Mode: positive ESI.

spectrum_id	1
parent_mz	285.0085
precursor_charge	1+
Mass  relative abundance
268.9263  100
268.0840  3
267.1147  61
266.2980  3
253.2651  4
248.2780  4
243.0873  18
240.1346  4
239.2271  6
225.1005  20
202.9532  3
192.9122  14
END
Likely inorganic or metal-containing ion. A better scan would help confirm this. Estimated probability 0.78. RT 35.9 min.

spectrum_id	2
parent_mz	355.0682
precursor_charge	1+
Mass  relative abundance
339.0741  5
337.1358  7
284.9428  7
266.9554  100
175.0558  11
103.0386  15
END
Likely siloxane background ion. A better scan would help confirm this. Estimated probability 0.93. RT 36.0 min.

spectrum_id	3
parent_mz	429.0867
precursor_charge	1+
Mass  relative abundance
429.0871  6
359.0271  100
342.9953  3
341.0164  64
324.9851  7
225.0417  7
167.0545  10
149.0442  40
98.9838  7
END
Likely siloxane background ion. Estimated probability 0.95. RT 36.0 min.

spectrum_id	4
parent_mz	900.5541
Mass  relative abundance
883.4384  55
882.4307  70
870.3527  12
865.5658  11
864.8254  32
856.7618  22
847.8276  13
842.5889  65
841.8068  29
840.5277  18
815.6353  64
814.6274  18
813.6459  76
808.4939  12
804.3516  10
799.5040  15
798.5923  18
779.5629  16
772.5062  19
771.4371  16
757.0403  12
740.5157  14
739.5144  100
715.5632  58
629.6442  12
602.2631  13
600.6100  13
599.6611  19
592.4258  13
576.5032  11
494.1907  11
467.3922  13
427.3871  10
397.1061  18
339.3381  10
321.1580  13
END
Ion formula probably C47H83NO13P+. Another ion of the same compound would help confirm this. Some main peaks are unassigned, so the spectrum may be mixed. RT 36.0 min.

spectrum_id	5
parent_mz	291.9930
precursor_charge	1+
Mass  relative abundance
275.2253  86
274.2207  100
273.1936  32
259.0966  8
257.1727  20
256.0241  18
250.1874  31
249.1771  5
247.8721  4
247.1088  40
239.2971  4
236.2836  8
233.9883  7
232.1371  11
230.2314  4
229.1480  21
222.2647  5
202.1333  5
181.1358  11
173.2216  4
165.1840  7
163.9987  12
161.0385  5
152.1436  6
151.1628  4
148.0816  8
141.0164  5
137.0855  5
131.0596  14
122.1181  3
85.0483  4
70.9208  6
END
No confident formula. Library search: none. RT 36.3 min.

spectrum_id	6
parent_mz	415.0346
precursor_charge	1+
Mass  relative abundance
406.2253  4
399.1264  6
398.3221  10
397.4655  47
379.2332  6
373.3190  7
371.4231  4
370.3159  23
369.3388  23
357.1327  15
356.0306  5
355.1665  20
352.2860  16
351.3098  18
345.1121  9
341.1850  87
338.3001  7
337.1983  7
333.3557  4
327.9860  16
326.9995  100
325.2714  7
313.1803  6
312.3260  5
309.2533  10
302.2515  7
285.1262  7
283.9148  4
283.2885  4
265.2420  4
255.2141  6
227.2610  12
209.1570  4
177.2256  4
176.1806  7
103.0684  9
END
Likely inorganic or metal-containing ion. A better scan would help confirm this. Estimated probability 0.78. RT 36.4 min.

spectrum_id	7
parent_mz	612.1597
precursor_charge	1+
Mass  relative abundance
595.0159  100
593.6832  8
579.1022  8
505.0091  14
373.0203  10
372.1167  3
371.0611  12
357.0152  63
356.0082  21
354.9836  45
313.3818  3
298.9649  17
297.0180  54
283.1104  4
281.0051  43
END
Likely siloxane background ion. A better scan would help confirm this. Estimated probability 0.93. RT 36.4 min.

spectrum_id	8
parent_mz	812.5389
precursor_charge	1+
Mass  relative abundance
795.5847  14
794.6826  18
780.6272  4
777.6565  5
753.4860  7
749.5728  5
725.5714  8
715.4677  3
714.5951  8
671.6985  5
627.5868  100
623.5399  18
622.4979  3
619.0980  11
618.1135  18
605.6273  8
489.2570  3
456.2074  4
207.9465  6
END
Ion formula probably C44H79NO10P+. RT 36.5 min.

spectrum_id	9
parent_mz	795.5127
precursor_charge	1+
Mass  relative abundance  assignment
641.5087  7
623.4996  11
459.2466  13  C23H40O7P+
457.2306  16  C23H38O7P+
385.2719  12
367.2600  45
339.2882  12  C21H39O3+
337.2725  10  C21H37O3+
313.2723  100  C19H37O3+
311.2356  70  C22H31O+
293.2246  32
283.2410  16  C21H31+
269.2253  20  C20H29+
227.1780  13  C17H23+
223.1468  8  C17H19+
213.1621  16  C16H21+
211.1460  7  C9H24O3P+
199.1468  17  C15H19+
197.1306  9
185.1313  15  C14H17+
183.1155  9  C14H15+
181.1005  7  C14H13+
173.1312  7  C13H17+
171.1160  17  C13H15+
169.1003  10  C13H13+
159.1161  8  C12H15+
157.1003  16  C12H13+
155.0847  7  C12H11+
155.0100  7  C3H8O5P+
145.1007  11  C11H13+
143.0849  11  C11H11+
131.0850  8  C10H11+
129.0694  7  C10H9+
120.9656  8
109.1008  13  C8H13+
95.0851  19  C7H11+
END
Likely formula C44H77O11P ([M+H-H2O]+, ion C44H76O10P+). Class: Glycerophospholipids. Estimated probability 0.94. RT 36.6 min.

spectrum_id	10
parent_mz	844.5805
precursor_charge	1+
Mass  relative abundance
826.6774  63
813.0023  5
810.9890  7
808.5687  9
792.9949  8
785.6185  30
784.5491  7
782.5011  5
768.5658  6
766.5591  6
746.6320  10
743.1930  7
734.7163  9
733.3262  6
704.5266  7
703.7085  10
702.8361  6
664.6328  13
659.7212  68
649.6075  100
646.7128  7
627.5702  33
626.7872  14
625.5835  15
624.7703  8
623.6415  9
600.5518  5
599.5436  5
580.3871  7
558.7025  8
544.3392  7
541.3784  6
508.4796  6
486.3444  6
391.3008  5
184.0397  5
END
Ion formula probably C49H83NO8P+. RT 36.7 min.

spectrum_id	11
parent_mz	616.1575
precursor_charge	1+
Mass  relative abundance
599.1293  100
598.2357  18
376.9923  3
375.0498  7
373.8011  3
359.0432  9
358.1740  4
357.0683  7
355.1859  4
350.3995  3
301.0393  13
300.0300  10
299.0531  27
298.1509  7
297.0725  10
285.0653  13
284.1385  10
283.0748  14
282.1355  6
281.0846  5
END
Ranked ion formulas (unconfirmed): C22H29F3N3O14+ (score 0.14, explains 88%). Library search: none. RT 36.7 min.

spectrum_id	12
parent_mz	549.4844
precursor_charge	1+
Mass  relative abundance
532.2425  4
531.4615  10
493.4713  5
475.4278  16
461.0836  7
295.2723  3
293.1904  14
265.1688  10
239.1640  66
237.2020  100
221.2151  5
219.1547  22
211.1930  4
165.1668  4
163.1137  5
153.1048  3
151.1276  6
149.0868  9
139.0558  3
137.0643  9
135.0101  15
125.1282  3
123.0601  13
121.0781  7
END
Composition C35H65O4+; not identified further. A better scan would help confirm this. RT 36.8 min.

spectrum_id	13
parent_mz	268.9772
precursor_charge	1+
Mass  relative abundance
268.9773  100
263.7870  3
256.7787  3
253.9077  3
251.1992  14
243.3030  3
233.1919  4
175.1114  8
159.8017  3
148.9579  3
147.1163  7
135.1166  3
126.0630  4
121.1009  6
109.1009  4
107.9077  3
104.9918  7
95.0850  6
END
No confident formula. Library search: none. RT 36.8 min.

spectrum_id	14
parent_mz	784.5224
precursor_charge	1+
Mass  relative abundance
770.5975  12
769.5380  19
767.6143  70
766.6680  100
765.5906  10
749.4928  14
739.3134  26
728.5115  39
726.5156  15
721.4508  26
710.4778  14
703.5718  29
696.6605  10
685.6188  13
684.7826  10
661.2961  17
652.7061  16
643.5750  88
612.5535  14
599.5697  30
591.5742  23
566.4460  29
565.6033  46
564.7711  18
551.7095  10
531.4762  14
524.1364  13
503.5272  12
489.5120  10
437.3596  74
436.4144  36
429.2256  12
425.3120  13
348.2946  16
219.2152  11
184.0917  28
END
Ion formula probably C48H70N3O6+. Another ion of the same compound would help confirm this. Some main peaks are unassigned, so the spectrum may be mixed. RT 36.9 min.

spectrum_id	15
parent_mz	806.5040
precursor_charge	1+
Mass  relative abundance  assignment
806.5041  100  C48H69N3NaO6+ (precursor)
588.3381  19
370.1723  28  C18H25N3NaO4+
241.1552  6
219.1734  6  C15H23O+
184.0724  1
152.0060  8  C3H3N3NaO3+
END
Tentatively CC(C)Cc1cc(Cn2c(=O)n(Cc3cc(CC(C)C)c(O)c(C(C)(C)C)c3)c(=O)n(Cc3cc(CC(C)C)c(O)c(C(C)(C)C)c3)c2=O)cc(C(C)(C)C)c1O or a related isomer (C48H69N3O6, [M+Na]+). Estimated probability 0.51. RT 36.9 min.
Structure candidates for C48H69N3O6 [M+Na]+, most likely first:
Irganox 3114, CC(C)(C)c1cc(Cn2c(=O)n(Cc3cc(C(C)(C)C)c(O)c(C(C)(C)C)c3)c(=O)n(Cc3cc(C(C)(C)C)c(O)c(C(C)(C)C)c3)c2=O)cc(C(C)(C)C)c1O (30%)
CC(C)Cc1cc(Cn2c(=O)n(Cc3cc(CC(C)C)c(O)c(C(C)(C)C)c3)c(=O)n(Cc3cc(CC(C)C)c(O)c(C(C)(C)C)c3)c2=O)cc(C(C)(C)C)c1O (3%)
not listed (67%)

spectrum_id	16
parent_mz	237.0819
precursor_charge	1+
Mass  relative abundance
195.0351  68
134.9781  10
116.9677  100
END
Likely calcium adduct ion: CaC8H21O3S+. Estimated probability 0.93. RT 37.0 min.

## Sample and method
Sample origin: Mus musculus
Mass spectrometer: LTQ Orbitrap Velos Pro
Preparation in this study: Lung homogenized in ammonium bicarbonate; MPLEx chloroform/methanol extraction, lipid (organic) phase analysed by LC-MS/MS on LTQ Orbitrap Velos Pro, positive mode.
Material: lung
Method: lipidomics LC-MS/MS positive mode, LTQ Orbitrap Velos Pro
Time: 2 days
Study: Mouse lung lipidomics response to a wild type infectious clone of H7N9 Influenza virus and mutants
